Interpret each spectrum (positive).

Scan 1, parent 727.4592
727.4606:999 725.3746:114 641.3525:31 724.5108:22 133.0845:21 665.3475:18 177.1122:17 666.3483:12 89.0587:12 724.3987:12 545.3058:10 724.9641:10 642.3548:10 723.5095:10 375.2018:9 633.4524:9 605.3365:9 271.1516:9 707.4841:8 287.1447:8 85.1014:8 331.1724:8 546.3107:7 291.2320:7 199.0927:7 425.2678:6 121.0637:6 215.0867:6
Ion formula C37H68NaO12+; adduct and structure open. This ion alone may not settle the call. tR 6.3 min.

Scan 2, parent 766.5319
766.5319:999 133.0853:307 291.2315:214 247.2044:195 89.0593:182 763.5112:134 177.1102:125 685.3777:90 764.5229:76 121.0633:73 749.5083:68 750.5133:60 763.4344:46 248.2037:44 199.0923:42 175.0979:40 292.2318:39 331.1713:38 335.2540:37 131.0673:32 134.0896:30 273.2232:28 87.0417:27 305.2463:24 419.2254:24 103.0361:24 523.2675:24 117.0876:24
Best ion formula, uncertain: C39H76NO13+. Confidence 0.59. tR 6.3 min.
Structure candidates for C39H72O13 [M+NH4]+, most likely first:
  CCCCCCCCCc1ccc(OCCOCCOCCOCCOCCOCCOCCOCCOCCOCCOCCOCCO)cc1 0.48
  not listed 0.52
Fragment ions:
  m/z 766.5319 precursor
  m/z 419.2254 C20H35O9+
  m/z 335.2540 C21H35O3+
  m/z 331.1713 C16H27O7+
  m/z 305.2463 C20H33O2+
  m/z 291.2315 C19H31O2+
  m/z 247.2044 C17H27O+
  m/z 175.0979 C11H13NO+•
  m/z 133.0853 C6H13O3+
  m/z 121.0633 C8H9O+
  m/z 89.0593 C4H9O2+

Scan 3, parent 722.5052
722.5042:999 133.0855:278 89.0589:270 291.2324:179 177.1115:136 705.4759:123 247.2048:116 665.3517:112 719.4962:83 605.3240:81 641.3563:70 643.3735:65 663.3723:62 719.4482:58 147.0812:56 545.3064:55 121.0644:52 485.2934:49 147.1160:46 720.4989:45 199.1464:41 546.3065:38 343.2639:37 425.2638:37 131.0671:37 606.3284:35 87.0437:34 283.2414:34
[M+NH4]+ of C37H68O12, probably CCCCCCCCCc1ccc(OCCOCCOCCOCCOCCOCCOCCOCCOCCOCCOCCO)cc1. Class: Phenol ethers. Confidence 0.71. tR 6.3 min.
Structure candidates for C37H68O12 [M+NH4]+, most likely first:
  CCCCCCCCCc1ccc(OCCOCCOCCOCCOCCOCCOCCOCCOCCOCCOCCO)cc1 0.71
  not listed 0.29
Fragment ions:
  m/z 722.5042 precursor
  m/z 705.4759 C37H69O12+ (NH3 lost)
  m/z 485.2934 C22H45O11+
  m/z 283.2414 C21H31+
  m/z 247.2048 C17H27O+
  m/z 199.1464 C15H19+
  m/z 147.1160 C11H15+
  m/z 133.0855 C6H13O3+
  m/z 121.0644 C8H9O+
  m/z 89.0589 C4H9O2+
  m/z 87.0437 C4H7O2+

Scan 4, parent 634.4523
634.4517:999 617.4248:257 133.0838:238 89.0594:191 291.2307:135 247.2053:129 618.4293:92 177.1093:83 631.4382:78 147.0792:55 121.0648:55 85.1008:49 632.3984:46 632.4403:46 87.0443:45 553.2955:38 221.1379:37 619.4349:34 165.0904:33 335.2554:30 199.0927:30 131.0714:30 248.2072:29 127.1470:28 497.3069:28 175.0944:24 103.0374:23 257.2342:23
[M+NH4]+ of C33H60O10; best candidate, uncertain: Nonoxynol-9, CCCCCCCCCc1ccc(OCCOCCOCCOCCOCCOCCOCCOCCOCCO)cc1. Class: Phenol ethers. Confidence 0.51. tR 6.4 min.
Structure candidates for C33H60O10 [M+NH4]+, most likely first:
  Nonoxynol-9, CCCCCCCCCc1ccc(OCCOCCOCCOCCOCCOCCOCCOCCOCCO)cc1 0.51
  CCC(C)CCC(CC)c1ccc(OCCOCCOCCOCCOCCOCCOCCOCCOCCO)cc1 0.07
  CCC(C)CC(C)(CC)c1ccc(OCCOCCOCCOCCOCCOCCOCCOCCOCCO)cc1 0.06
  CCCCCCC(C)(C)c1ccc(OCCOCCOCCOCCOCCOCCOCCOCCOCCO)cc1 0.05
  not listed 0.31
Fragment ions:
  m/z 634.4517 precursor
  m/z 617.4248 C33H61O10+ (NH3 lost)
  m/z 335.2554 C21H35O3+
  m/z 291.2307 C19H31O2+
  m/z 247.2053 C17H27O+
  m/z 221.1379 C10H21O5+
  m/z 175.0944 C8H15O4+
  m/z 165.0904 C10H13O2+
  m/z 147.0792 C10H11O+
  m/z 127.1470 C9H19+
  m/z 121.0648 C8H9O+
  m/z 103.0374 C4H7O3+
  m/z 89.0594 C4H9O2+
  m/z 87.0443 C4H7O2+
  m/z 85.1008 C6H13+

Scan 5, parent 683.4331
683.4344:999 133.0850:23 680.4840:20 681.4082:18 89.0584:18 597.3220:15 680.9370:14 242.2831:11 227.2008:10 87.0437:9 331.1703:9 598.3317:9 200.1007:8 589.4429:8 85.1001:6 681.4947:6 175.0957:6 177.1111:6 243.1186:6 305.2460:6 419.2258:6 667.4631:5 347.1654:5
Ion C35H64NaO11+, likely [M+Na]+ of C35H64O11; structure open. This ion alone may not settle the call. Confidence 0.74. tR 6.4 min.
Fragment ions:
  m/z 683.4344 precursor
  m/z 598.3317 C29H51NaO11+•
  m/z 597.3220 C29H50NaO11+ (C6H14 lost)
  m/z 419.2258 C20H35O9+
  m/z 331.1703 C14H28NaO7+
  m/z 305.2460 C20H33O2+
  m/z 243.1186 C10H20NaO5+
  m/z 227.2008 C14H27O2+
  m/z 175.0957 C8H15O4+
  m/z 133.0850 C6H13O3+
  m/z 89.0584 C4H9O2+
  m/z 87.0437 C4H7O2+
  m/z 85.1001 C6H13+

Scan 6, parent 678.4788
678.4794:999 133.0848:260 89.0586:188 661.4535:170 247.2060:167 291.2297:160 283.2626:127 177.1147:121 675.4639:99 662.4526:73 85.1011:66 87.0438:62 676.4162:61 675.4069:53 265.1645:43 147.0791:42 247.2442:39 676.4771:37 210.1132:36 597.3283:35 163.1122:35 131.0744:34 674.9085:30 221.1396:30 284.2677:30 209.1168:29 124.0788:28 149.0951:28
Best ion formula, uncertain: C35H68NO11+. Confidence 0.77. tR 6.4 min.
Fragment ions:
  m/z 291.2297 C19H31O2+
  m/z 283.2626 C18H35O2+
  m/z 265.1645 C12H25O6+
  m/z 221.1396 C13H19NO2+•
  m/z 209.1168 C12H17O3+
  m/z 149.0951 C10H13O+
  m/z 147.0791 C10H11O+
  m/z 133.0848 C6H13O3+
  m/z 89.0586 C4H9O2+
  m/z 87.0438 C4H7O2+
  m/z 85.1011 C6H13+

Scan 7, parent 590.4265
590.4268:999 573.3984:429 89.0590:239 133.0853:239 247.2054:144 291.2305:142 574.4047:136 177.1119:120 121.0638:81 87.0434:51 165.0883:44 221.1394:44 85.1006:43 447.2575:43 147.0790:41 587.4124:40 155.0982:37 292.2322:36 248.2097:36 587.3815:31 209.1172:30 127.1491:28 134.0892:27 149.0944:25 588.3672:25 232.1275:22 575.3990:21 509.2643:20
[M+NH4]+ of C31H56O9; a weak lead is CCCCCCCCCc1ccc(OCCOCCOCCOCCOCCOCCOCCOCCO)cc1 or something close to it. Confidence 0.51. tR 6.4 min.
Structure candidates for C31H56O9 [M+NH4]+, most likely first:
  CCCCCCC(C)(C)c1ccc(OCCOCCOCCOCCOCCOCCOCCOCCO)cc1 0.19
  CCCCCCCCCc1ccc(OCCOCCOCCOCCOCCOCCOCCOCCO)cc1 0.18
  not listed 0.63
Fragment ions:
  m/z 590.4268 precursor
  m/z 573.3984 C31H57O9+ (NH3 lost)
  m/z 447.2575 C22H39O9+
  m/z 291.2305 C19H31O2+
  m/z 247.2054 C17H27O+
  m/z 209.1172 C12H17O3+
  m/z 149.0944 C10H13O+
  m/z 147.0790 C10H11O+
  m/z 121.0638 C8H9O+
  m/z 87.0434 C4H7O2+
  m/z 85.1006 C6H13+

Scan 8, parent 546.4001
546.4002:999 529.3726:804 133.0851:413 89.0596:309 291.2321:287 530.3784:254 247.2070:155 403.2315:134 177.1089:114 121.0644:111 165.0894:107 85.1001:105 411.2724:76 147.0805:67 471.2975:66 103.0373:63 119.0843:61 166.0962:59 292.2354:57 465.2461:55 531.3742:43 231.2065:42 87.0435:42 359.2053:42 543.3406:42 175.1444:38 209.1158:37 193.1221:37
[M+NH4]+ of C29H52O8; a weak lead is CCCCCCCCCc1ccc(OCCOCCOCCOCCOCCOCCOCCO)cc1 or something close to it. Confidence 0.52. tR 6.4 min.
Structure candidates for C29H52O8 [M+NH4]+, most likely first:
  CCCCCCC(C)(C)c1ccc(OCCOCCOCCOCCOCCOCCOCCO)cc1 0.21
  CCCCCCCCCc1ccc(OCCOCCOCCOCCOCCOCCOCCO)cc1 0.12
  not listed 0.67
Fragment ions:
  m/z 546.4002 precursor
  m/z 529.3726 C29H53O8+ (NH3 lost)
  m/z 403.2315 C20H35O8+
  m/z 359.2053 C18H31O7+
  m/z 291.2321 C19H31O2+
  m/z 209.1158 C12H17O3+
  m/z 193.1221 C12H17O2+
  m/z 165.0894 C10H13O2+
  m/z 147.0805 C10H11O+
  m/z 121.0644 C8H9O+
  m/z 119.0843 C9H11+
  m/z 103.0373 C4H7O3+
  m/z 87.0435 C4H7O2+
  m/z 85.1001 C6H13+

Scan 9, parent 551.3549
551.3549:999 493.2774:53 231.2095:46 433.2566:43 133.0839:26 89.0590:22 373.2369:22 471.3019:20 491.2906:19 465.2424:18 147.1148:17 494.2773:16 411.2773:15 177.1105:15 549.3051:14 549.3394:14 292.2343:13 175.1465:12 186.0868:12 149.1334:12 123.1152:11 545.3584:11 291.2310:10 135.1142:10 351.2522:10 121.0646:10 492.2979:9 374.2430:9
Best ion formula, uncertain: C29H52NaO8+. This ion alone may not settle the call. Confidence 0.87. tR 6.4 min.
Fragment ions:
  m/z 551.3549 precursor
  m/z 493.2774 C25H42NaO8+ (C4H10 lost)
  m/z 465.2424 C23H38NaO8+ (C6H14 lost)
  m/z 351.2522 C21H35O4+
  m/z 291.2310 C19H31O2+
  m/z 231.2095 C17H27+
  m/z 175.1465 C13H19+
  m/z 147.1148 C11H15+
  m/z 123.1152 C9H15+
  m/z 121.0646 C8H9O+

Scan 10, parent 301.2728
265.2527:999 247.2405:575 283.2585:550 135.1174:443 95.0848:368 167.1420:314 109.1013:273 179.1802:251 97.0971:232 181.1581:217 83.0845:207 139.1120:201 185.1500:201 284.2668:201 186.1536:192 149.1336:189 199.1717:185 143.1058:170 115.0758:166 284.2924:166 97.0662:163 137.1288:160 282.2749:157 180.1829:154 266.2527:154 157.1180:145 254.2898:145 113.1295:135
Ion formula C18H37O3+; adduct and structure open. This scan alone may not settle the call. tR 6.4 min.

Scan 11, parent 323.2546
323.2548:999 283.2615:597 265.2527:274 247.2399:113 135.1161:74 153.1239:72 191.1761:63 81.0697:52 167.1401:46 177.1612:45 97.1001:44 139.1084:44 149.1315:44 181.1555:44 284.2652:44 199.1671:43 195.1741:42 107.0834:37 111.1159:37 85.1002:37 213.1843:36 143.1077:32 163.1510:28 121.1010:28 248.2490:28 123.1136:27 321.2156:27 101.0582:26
Best ion formula, uncertain: C18H36NaO3+. Confidence 0.85. tR 6.5 min.
Fragment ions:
  m/z 323.2548 precursor
  m/z 283.2615 C18H35O2+ (HNaO lost)
  m/z 265.2527 C18H33O+ (H3NaO2 lost)
  m/z 247.2399 C18H31+ (H5NaO3 lost)
  m/z 213.1843 C13H25O2+
  m/z 199.1671 C12H23O2+
  m/z 195.1741 C13H23O+
  m/z 181.1555 C10H22NaO+
  m/z 167.1401 C9H20NaO+
  m/z 153.1239 C8H18NaO+
  m/z 149.1315 C11H17+
  m/z 139.1084 C7H16NaO+
  m/z 135.1161 C10H15+
  m/z 121.1010 C9H13+
  m/z 111.1159 C8H15+
  m/z 101.0582 C5H9O2+
  m/z 97.1001 C7H13+
  m/z 85.1002 C6H13+
  m/z 81.0697 C6H9+

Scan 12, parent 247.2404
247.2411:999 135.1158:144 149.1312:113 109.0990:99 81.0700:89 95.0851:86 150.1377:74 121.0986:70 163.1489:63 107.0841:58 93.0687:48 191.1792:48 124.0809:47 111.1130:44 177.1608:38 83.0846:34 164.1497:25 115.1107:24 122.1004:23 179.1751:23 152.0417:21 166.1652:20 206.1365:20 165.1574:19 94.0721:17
Ion formula C18H31+; adduct and structure open. This scan alone may not settle the call. tR 6.5 min.

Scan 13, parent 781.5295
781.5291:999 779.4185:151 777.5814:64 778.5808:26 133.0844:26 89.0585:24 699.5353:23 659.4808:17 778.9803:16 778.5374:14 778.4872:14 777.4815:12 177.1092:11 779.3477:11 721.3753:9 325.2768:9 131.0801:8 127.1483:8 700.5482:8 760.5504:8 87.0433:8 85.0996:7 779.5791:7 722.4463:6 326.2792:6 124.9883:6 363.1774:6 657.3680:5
Best ion formula, uncertain: C38H78NaO14+. This ion alone may not settle the call. tR 6.5 min.

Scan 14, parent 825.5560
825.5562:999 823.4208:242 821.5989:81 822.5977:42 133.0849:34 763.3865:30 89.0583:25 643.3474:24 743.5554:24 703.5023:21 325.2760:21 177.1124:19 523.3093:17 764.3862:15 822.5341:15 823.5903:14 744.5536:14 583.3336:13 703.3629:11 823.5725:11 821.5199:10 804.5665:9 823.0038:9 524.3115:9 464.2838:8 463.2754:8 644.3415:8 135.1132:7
Best ion formula, uncertain: C40H82NaO15+. This ion alone may not settle the call. tR 6.5 min.

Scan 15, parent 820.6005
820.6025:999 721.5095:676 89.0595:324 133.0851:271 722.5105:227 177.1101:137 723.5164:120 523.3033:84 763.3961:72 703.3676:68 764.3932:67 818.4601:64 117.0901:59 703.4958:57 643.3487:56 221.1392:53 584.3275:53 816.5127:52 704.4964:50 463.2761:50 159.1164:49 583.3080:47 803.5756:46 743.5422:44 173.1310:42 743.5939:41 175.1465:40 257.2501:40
By mass alone: 173.1310 C13H17+, 159.1164 C12H15+, 89.0595 C4H9O2+. Commonly read as 89.0595 (polyethylene glycol unit), though other structures fit. No confident formula. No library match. tR 6.5 min.

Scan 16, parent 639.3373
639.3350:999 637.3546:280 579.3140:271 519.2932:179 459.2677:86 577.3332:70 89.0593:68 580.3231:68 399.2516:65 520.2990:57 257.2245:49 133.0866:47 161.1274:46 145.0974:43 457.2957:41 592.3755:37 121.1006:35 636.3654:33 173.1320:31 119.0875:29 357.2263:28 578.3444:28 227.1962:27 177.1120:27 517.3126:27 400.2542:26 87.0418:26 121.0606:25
Best ion formula, uncertain: C31H52NaO12+. This scan alone may not settle the call. Confidence 0.73. tR 6.5 min.
Fragment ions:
  m/z 639.3350 precursor
  m/z 580.3231 C31H48O10+•
  m/z 577.3332 C30H50NaO9+ (CH2O3 lost)
  m/z 459.2677 C25H40NaO6+
  m/z 457.2957 C21H45O10+
  m/z 357.2263 C19H33O6+
  m/z 257.2245 C19H29+
  m/z 173.1320 C13H17+
  m/z 121.1006 C9H13+
  m/z 121.0606 C6H10NaO+
  m/z 89.0593 C4H9O2+

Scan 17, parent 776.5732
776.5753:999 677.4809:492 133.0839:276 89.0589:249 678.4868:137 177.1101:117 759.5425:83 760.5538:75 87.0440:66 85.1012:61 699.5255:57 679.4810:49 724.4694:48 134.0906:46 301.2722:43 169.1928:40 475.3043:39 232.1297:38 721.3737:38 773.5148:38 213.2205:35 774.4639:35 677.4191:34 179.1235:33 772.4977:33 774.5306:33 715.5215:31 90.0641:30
Precursor loses NH3 to 759.5425. By mass alone: 89.0589 C4H9O2+, 87.0440 C4H7O2+, 85.1012 C6H13+. Commonly read as 89.0589 (polyethylene glycol unit), though other structures fit. No confident formula. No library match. tR 6.5 min.

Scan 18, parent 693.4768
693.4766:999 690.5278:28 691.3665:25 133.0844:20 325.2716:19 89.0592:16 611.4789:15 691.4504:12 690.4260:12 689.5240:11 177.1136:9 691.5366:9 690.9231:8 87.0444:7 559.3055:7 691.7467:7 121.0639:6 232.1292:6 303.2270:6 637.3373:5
Best ion formula, uncertain: C36H69O12+. This scan alone may not settle the call. tR 6.5 min.

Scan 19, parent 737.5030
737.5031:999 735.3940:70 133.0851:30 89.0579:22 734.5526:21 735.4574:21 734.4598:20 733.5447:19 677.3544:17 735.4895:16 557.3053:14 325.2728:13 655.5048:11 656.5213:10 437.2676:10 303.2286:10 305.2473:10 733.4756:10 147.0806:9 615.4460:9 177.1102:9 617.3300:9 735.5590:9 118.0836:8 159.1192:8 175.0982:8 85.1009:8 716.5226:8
Best ion formula, uncertain: C36H74NaO13+. This ion alone may not settle the call. tR 6.5 min.

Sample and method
Organism: Homo sapiens
MS platform: maXis
Study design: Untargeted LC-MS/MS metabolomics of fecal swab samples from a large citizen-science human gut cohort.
Material: feces
Clinical group: unhealthy (not otherwise specified)
Extract: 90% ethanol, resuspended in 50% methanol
Dataset: AmericanGut3K dataset
Keywords: Fecal
MassIVE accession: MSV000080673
